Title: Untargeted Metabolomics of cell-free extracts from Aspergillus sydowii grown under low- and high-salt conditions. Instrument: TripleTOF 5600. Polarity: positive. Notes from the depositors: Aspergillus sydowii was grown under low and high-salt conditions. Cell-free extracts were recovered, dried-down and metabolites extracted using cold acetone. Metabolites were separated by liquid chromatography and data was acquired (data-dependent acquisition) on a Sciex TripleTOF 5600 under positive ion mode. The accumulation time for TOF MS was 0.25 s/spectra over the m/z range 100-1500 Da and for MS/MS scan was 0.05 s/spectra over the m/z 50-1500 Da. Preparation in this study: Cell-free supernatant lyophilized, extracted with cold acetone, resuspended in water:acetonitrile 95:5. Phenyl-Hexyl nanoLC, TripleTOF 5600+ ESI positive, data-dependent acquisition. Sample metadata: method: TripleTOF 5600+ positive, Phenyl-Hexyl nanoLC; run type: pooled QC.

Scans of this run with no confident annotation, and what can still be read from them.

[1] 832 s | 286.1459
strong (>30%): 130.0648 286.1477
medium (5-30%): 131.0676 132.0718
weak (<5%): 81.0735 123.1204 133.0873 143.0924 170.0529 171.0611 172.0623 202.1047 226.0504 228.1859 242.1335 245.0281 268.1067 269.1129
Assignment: Small ions: 143.0924 C5H11N4O+.

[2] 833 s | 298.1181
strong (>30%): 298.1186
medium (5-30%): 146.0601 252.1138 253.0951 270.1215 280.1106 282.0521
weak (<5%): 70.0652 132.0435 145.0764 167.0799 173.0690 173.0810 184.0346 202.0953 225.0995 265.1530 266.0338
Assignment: Ion formula C16H16N3O3+; adduct and structure open. This scan alone may not settle the call.

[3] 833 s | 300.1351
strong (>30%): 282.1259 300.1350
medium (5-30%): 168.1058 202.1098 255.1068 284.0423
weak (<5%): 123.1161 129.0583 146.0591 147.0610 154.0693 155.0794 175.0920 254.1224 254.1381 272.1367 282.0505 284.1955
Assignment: Tentative composition C16H18N3O3+. This spectrum alone may not be enough to confirm it. Confidence 0.58.
Chance of each structure for C16H17N3O3 [M+H]+: O=C1C2CC3(O)c4ccccc4NC3N2C(=O)C2CCCN12 (0.21); other (0.79)
Peak assignments: 146.0591: C9H8NO+; 202.1098: C12H14N2O+•; 282.1259: C16H16N3O2+; 300.1350: precursor

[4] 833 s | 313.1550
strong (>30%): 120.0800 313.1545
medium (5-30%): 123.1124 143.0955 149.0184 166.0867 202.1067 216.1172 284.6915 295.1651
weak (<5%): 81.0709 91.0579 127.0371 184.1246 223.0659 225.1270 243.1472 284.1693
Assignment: Likely Phe-Phe, NC(Cc1ccccc1)C(=O)NC(Cc1ccccc1)C(=O)O or a close isomer (C18H20N2O3, [M+H]+). Confidence 0.71.
Chance of each structure for C18H20N2O3 [M+H]+: Phe-Phe, NC(Cc1ccccc1)C(=O)NC(Cc1ccccc1)C(=O)O (0.24); other (0.76)
Peak assignments: 81.0709: C6H9+; 120.0800: C8H10N+; 166.0867: C9H12NO2+; 225.1270: C16H17O+; 313.1545: precursor

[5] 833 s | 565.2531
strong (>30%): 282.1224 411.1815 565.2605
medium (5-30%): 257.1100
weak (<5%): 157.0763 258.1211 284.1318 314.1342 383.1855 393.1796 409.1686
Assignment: Tentative composition C32H33N6O4+. Confidence 0.58.
Chance of each structure for C32H32N6O4 [M+H]+: O=C1NC(Cc2cn(C34CC5C(=O)N6CCCC6C(=O)N5C3Nc3ccccc34)c3ccccc23)C(=O)N2CCCC12 (in silico) (0.11); Iso-naseseazine B, O=C1NC(Cc2c[nH]c3cc(C45CC6C(=O)N7CCCC7C(=O)N6C4Nc4ccccc45)ccc23)C(=O)N2CCCC12 (0.08); other (0.81)
Peak assignments: 411.1815: C25H23N4O2+; 565.2605: precursor

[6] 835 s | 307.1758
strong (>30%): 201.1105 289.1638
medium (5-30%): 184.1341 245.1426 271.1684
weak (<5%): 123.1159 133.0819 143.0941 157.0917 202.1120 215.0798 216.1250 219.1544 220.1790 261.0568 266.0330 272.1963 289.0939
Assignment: Ion formula C14H27O7+; adduct and structure open. This scan alone may not settle the call.

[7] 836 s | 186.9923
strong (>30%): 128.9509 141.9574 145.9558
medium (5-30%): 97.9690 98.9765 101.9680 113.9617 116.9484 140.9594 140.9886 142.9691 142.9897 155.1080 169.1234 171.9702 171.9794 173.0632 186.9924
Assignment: Reads as inorganic or metal-containing ion. Confidence 0.80.

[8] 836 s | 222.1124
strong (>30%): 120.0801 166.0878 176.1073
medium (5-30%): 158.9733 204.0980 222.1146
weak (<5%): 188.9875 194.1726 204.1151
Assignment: Tentative composition C12H16NO3+. This spectrum alone may not be enough to confirm it.

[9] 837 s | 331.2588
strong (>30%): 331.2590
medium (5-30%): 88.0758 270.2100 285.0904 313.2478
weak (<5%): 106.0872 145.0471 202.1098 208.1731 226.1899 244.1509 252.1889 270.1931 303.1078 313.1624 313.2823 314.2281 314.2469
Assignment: Neutral losses: H2O to 313.2478. Small ions: 106.0872 C4H12NO2+, 88.0758 C4H10NO+.

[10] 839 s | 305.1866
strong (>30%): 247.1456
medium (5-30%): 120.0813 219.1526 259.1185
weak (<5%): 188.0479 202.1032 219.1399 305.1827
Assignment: Small ions: 120.0813 C8H10N+. Tentative formulas, best first: C15H30O4P+ (47% of fragment height); C17H25N2O3+ (51% of fragment height).

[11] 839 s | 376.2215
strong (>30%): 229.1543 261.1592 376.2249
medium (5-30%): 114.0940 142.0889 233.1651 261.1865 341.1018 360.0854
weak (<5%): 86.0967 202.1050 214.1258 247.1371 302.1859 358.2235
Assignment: C20H30N3O4+; most likely C20H29N3O4 as [M+H]+. No structure assigned. Confidence 0.82.
Chance of each structure for C20H29N3O4 [M+H]+: CC(C)C(C(=O)N1CCCC1C(=O)O)N(C)C(=O)C(N)Cc1ccccc1 (in silico) (0.20); other (0.80)
Peak assignments: 86.0967: C5H12N+; 229.1543: C11H21N2O3+; 233.1651: C14H21N2O+; 261.1592: C15H21N2O2+; 261.1865: C17H25O2+; 376.2249: precursor

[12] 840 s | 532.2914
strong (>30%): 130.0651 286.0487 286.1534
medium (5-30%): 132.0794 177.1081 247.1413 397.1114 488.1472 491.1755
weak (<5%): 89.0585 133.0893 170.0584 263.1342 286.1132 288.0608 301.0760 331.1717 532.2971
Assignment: Tentative composition C30H38N5O4+. Confidence 0.64.
Peak assignments: 130.0651: C9H8N+; 247.1413: C9H19N4O4+; 532.2971: precursor

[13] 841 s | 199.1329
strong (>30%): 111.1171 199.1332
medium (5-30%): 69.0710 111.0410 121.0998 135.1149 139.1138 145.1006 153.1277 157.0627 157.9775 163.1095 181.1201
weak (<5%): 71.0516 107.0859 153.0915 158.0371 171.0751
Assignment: Tentative composition C11H19O3+. Another ion of the same compound would help confirm this. Confidence 0.54.
Peak assignments: 69.0710: C5H9+; 111.1171: C8H15+; 145.1006: C11H13+; 153.1277: C10H17O+; 199.1332: precursor

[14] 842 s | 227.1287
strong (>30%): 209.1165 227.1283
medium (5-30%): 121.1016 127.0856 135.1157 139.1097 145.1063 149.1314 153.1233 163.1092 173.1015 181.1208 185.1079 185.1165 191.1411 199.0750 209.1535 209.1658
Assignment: Tentative composition C12H19O4+.

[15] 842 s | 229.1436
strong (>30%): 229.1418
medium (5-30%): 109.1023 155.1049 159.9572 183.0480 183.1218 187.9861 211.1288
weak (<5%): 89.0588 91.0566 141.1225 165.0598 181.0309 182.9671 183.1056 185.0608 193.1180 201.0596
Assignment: Tentative composition C12H21O4+. This spectrum alone may not be enough to confirm it.

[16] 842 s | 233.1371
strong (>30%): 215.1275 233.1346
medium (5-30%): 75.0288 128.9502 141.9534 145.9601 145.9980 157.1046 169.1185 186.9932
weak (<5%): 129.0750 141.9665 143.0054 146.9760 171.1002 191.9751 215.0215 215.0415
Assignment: Neutral losses: H2O to 215.1275. Tentative formulas, best first: C11H21O5+ (18% of fragment height).

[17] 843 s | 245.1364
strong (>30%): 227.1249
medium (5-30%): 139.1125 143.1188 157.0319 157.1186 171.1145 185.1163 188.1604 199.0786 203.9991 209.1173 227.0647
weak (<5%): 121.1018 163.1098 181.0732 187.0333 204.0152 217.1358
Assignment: Small ions: 143.1188 C7H15N2O+.

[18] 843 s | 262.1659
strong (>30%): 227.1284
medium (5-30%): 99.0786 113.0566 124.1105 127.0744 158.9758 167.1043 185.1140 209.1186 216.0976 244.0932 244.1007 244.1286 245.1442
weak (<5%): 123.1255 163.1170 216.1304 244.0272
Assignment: Tentative composition C12H24NO5+. Confidence 0.60.
Peak assignments: 127.0744: C7H11O2+; 209.1186: C12H17O3+; 227.1284: C12H19O4+

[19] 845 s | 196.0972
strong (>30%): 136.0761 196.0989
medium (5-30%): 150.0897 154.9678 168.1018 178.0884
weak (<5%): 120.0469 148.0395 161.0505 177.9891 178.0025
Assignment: Tentative composition C10H14NO3+. Another ion of the same compound would help confirm this. Confidence 0.60.
Peak assignments: 168.1018: C9H14NO2+; 196.0989: precursor

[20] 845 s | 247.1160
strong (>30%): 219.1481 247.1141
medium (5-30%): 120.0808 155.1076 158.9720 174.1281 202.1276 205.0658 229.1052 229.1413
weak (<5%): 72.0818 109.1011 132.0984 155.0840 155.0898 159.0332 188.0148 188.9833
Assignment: Neutral losses: H2O to 229.1052. Small ions: 174.1281 C12H16N+, 120.0808 C8H10N+, 109.1011 C8H13+, 72.0818 C4H10N+.

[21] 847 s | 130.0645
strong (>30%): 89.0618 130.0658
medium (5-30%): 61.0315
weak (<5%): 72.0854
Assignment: Tentative composition C9H8N+.

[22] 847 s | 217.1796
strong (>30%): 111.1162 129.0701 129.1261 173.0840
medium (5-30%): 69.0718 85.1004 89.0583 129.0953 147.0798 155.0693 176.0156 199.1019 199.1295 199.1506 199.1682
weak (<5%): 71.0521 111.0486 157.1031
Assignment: Tentative composition C12H25O3+. Another ion of the same compound would help confirm this.

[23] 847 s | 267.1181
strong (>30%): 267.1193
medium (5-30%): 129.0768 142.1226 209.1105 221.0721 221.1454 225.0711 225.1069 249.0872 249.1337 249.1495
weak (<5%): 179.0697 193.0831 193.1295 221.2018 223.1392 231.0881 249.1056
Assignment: Neutral losses: C2H2O to 225.1069, C3H6 to 225.0711.

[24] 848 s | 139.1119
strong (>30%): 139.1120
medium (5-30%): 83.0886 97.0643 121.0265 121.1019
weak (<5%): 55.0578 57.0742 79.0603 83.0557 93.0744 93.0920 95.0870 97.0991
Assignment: Ion formula C9H15O+; adduct and structure open.

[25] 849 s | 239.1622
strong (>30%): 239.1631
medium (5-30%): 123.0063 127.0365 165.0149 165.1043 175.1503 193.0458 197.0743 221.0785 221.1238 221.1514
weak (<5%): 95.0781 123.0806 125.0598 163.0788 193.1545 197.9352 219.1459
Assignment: Tentative composition C14H23O3+. This scan alone may not settle the call.
